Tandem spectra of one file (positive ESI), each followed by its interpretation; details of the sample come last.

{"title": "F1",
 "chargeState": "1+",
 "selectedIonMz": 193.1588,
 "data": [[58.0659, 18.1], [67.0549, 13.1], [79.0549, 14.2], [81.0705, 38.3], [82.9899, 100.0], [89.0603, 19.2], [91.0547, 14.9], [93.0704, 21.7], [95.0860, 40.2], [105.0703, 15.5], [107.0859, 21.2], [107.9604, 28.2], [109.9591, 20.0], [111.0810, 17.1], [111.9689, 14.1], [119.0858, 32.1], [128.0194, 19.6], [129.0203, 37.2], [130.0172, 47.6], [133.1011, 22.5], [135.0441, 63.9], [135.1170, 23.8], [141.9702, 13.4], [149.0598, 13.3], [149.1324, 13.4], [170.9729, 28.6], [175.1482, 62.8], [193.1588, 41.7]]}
The ion is C13H21O+. This scan alone may not settle the call. Much of the strong signal is not assigned to this ion. RT = 250 s

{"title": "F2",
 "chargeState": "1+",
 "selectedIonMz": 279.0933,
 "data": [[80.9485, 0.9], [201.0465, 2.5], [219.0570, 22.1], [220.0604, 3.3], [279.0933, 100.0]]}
Best ion formula, uncertain: C18H16OP+. RT = 251 s

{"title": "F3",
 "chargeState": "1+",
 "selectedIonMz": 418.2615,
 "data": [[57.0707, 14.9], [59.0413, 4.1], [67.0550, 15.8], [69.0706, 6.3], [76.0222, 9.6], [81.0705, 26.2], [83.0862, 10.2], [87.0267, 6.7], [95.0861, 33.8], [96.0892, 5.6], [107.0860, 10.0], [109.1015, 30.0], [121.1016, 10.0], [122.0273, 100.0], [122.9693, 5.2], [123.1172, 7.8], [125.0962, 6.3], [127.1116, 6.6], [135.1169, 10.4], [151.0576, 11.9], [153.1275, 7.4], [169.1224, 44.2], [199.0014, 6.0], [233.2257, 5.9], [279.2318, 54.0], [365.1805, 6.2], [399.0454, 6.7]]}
Ion C21H40NO5S+, likely [M+H]+ of C21H39NO5S; structure open. This scan alone may not settle the call. RT = 251 s.
Fragment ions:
  m/z 279.2318 C18H31O2+ loss of C3H9NO3S
  m/z 169.1224 C10H17O2+
  m/z 153.1275 C10H17O+
  m/z 151.0576 C9H11S+
  m/z 135.1169 C10H15+
  m/z 127.1116 C8H15O+
  m/z 125.0962 C8H13O+
  m/z 123.1172 C9H15+
  m/z 122.0273 C3H8NO2S+
  m/z 121.1016 C9H13+
  m/z 109.1015 C8H13+
  m/z 107.0860 C8H11+
  m/z 95.0861 C7H11+
  m/z 87.0267 C4H7S+
  m/z 83.0862 C6H11+
  m/z 81.0705 C6H9+
  m/z 76.0222 C2H6NS+
  m/z 69.0706 C5H9+
  m/z 67.0550 C5H7+
  m/z 57.0707 C4H9+

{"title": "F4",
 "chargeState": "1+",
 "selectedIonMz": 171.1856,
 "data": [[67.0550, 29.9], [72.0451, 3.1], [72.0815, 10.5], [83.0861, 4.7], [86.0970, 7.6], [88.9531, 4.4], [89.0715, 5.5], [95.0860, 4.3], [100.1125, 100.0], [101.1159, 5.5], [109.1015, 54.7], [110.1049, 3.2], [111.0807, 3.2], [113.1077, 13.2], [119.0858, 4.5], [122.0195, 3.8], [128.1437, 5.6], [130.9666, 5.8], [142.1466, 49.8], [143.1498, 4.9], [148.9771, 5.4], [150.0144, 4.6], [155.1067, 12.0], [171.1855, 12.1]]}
Ion C10H23N2+, likely [M+H]+ of C10H22N2; structure open. RT = 252 s.
Fragment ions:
  m/z 171.1855 precursor
  m/z 128.1437 C8H18N+ loss of C2H5N
  m/z 113.1077 C6H13N2+ loss of C4H10
  m/z 100.1125 C6H14N+ loss of C4H9N
  m/z 86.0970 C5H12N+ loss of C5H11N
  m/z 83.0861 C6H11+ loss of C4H12N2
  m/z 72.0815 C4H10N+ loss of C6H13N
  m/z 67.0550 C5H7+ loss of C5H16N2

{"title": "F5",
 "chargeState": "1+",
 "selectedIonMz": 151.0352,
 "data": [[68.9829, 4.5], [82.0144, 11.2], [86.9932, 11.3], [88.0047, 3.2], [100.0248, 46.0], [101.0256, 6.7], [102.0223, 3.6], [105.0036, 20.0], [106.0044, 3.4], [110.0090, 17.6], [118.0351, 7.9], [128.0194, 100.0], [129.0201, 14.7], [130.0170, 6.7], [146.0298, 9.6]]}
Reads as magnesium adduct ion (MgC5H7N2O2+). RT = 252 s

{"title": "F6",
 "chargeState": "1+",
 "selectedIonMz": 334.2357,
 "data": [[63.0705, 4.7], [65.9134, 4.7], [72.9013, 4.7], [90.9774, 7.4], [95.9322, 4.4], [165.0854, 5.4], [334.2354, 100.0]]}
Best ion formula, uncertain: C18H33NNaO3+. This scan alone may not settle the call. RT = 252 s

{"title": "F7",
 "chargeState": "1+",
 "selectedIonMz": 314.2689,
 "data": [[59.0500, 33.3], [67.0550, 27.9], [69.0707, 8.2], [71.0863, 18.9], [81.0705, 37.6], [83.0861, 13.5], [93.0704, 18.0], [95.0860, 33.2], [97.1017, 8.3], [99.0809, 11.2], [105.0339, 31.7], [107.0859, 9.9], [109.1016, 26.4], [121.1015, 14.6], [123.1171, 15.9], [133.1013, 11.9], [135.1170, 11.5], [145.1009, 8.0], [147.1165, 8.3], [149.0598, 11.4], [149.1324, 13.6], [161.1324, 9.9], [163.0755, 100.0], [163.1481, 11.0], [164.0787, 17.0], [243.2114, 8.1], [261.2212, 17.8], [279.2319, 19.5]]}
The ion is C18H36NO3+. RT = 253 s.
Fragment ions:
  m/z 279.2319 C18H31O2+ loss of H2O + NH3
  m/z 261.2212 C18H29O+ loss of 2 H2O + NH3
  m/z 243.2114 C18H27+ loss of H9NO3
  m/z 163.1481 C12H19+ loss of C6H17NO3
  m/z 161.1324 C12H17+ loss of C6H19NO3
  m/z 149.1324 C11H17+ loss of C7H19NO3
  m/z 147.1165 C11H15+ loss of C7H21NO3
  m/z 145.1009 C11H13+ loss of C7H23NO3
  m/z 135.1170 C10H15+ loss of C8H21NO3
  m/z 133.1013 C10H13+ loss of C8H23NO3
  m/z 123.1171 C9H15+ loss of C9H21NO3
  m/z 121.1015 C9H13+ loss of C9H23NO3
  m/z 109.1016 C8H13+
  m/z 107.0859 C8H11+
  m/z 105.0339 C7H5O+
  m/z 99.0809 C6H11O+
  m/z 97.1017 C7H13+
  m/z 95.0860 C7H11+
  m/z 93.0704 C7H9+
  m/z 83.0861 C6H11+
  m/z 81.0705 C6H9+
  m/z 71.0863 C5H11+
  m/z 69.0707 C5H9+
  m/z 67.0550 C5H7+
  m/z 59.0500 C3H7O+

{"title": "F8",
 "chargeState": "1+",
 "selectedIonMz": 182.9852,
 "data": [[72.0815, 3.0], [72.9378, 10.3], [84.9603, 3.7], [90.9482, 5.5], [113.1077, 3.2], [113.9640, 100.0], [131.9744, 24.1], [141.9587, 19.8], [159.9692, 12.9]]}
Reads as inorganic or metal-containing ion. RT = 254 s

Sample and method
Source: Homo sapiens
MS platform: Q Exactive
Study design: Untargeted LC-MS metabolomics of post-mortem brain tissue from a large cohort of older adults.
Sample: material: brain tissue
Title: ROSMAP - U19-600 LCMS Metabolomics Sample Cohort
